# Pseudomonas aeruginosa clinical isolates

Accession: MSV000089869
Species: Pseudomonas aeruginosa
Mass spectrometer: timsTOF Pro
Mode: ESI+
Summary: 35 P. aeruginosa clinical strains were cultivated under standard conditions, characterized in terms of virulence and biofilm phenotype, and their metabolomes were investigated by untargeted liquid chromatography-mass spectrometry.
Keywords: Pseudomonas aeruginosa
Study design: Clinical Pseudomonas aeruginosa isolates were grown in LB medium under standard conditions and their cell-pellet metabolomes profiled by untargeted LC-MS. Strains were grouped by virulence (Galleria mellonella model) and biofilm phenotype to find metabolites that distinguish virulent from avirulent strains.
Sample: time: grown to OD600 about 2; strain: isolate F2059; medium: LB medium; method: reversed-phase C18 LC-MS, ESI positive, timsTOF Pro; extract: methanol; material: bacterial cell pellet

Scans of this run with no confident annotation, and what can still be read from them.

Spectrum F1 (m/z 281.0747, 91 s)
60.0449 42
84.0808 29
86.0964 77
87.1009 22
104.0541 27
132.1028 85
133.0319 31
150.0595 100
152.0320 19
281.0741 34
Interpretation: Best ion formula, uncertain: C10H14N2NaO6+. This ion alone may not settle the call.

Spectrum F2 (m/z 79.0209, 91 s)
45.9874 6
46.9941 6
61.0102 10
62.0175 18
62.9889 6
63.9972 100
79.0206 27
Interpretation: [M+H]+ of C2H6OS, probably Dimethyl sulfoxide, C[S+](C)[O-].
Candidates for C2H6OS [M+H]+, with the chance of each: 78% Dimethyl sulfoxide, C[S+](C)[O-]; 22% something else
Peak assignments: 79.0206 = precursor; 61.0102 = C2H5S+ (H2O lost); 46.9941 = CH3S+ (CH4O lost)

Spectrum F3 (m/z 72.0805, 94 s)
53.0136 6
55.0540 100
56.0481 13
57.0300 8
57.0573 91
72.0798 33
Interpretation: Composition C4H10N+; not identified further. Possibly formed in the source.
Peak assignments: 55.0540 = C4H7+ (NH3 lost)

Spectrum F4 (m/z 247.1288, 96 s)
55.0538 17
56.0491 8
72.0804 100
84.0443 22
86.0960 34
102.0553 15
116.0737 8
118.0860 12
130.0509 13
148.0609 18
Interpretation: [M+H]+ of C10H18N2O5; a weak lead is Val-Glu, CC(C)C(N)C(=O)NC(CCC(=O)O)C(=O)O or something close to it. Class: Carboxylic acids and derivatives.
Candidates for C10H18N2O5 [M+H]+, with the chance of each: 70% Val-Glu, CC(C)C(N)C(=O)NC(CCC(=O)O)C(=O)O; 30% something else
Peak assignments: 148.0609 = C5H10NO4+ (C5H9NO lost); 130.0509 = C5H8NO3+; 118.0860 = C5H12NO2+; 102.0553 = C4H8NO2+; 86.0960 = C5H12N+; 84.0443 = C4H6NO+; 72.0804 = C4H10N+; 56.0491 = C3H6N+; 55.0538 = C4H7+

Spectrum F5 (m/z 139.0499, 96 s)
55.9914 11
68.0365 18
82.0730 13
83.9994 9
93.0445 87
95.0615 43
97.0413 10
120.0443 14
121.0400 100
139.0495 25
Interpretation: Ion C6H7N2O2+, likely [M+H]+ of C6H6N2O2; structure open. This scan alone may not settle the call.
Candidates for C6H6N2O2 [M+H]+, with the chance of each: 31% Urocanic acid, O=C(O)C=Cc1cnc[nH]1; 4% 2-aminonicotinic acid, Nc1ncccc1C(=O)O; 3% 4-aminonicotinic acid, Nc1ccncc1C(=O)O; 62% something else
Peak assignments: 139.0495 = precursor; 121.0400 = C6H5N2O+ (H2O lost); 93.0445 = C5H5N2+ (CH2O2 lost)

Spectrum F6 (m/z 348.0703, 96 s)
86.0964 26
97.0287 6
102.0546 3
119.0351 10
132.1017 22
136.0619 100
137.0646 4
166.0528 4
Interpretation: [M+H]+ of C10H14N5O7P; probably adenosine 5'-monophosphate, Nc1ncnc2c1ncn2C1OC(COP(=O)(O)O)C(O)C1O or a near isomer. Class: Purine nucleotides.
Candidates for C10H14N5O7P [M+H]+, with the chance of each: 27% adenosine 5'-monophosphate, Nc1ncnc2c1ncn2C1OC(COP(=O)(O)O)C(O)C1O; 10% 2'-Adenylic acid, Nc1ncnc2c1ncn2C1OC(CO)C(O)C1OP(=O)(O)O; 4% 3'-AMP, Nc1ncnc2c1ncn2C1OC(CO)C(OP(=O)(O)O)C1O; 3% Alpha-adenosine monophosphate, Nc1ncnc2ncn(C3OC(COP(=O)(O)O)C(O)C3O)c12; 56% something else
Peak assignments: 136.0619 = C5H6N5+; 119.0351 = C5H3N4+; 97.0287 = C5H5O2+; 86.0964 = C5H12N+

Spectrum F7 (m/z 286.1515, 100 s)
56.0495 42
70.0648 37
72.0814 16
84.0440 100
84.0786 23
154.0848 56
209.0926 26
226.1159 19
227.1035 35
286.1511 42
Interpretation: Ion C11H20N5O4+, likely [M+H]+ of C11H19N5O4; structure open. Class: Carboxylic acids and derivatives. This scan alone may not settle the call.
Candidates for C11H19N5O4 [M+H]+, with the chance of each: 28% cyclo(L-arginyl-glutamyl), N=C(N)NCCCC1NC(=O)C(CCC(=O)O)NC1=O; 8% NC(N)=NCCCC(NC(=O)C1CCC(=O)N1)C(=O)O; 64% something else
Peak assignments: 286.1511 = precursor; 227.1035 = C10H15N2O4+ (CH5N3 lost); 209.0926 = C10H13N2O3+ (CH7N3O lost); 154.0848 = C6H10N4O+•; 84.0440 = C4H6NO+; 72.0814 = C4H10N+; 70.0648 = C4H8N+; 56.0495 = C3H6N+

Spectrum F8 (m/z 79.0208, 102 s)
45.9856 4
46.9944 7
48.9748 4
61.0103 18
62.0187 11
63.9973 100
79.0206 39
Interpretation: [M+H]+ of C2H6OS, probably Dimethyl sulfoxide, C[S+](C)[O-].
Candidates for C2H6OS [M+H]+, with the chance of each: 78% Dimethyl sulfoxide, C[S+](C)[O-]; 22% something else
Peak assignments: 79.0206 = precursor; 61.0103 = C2H5S+ (H2O lost); 48.9748 = HOS+ (C2H6 lost); 46.9944 = CH3S+ (CH4O lost)
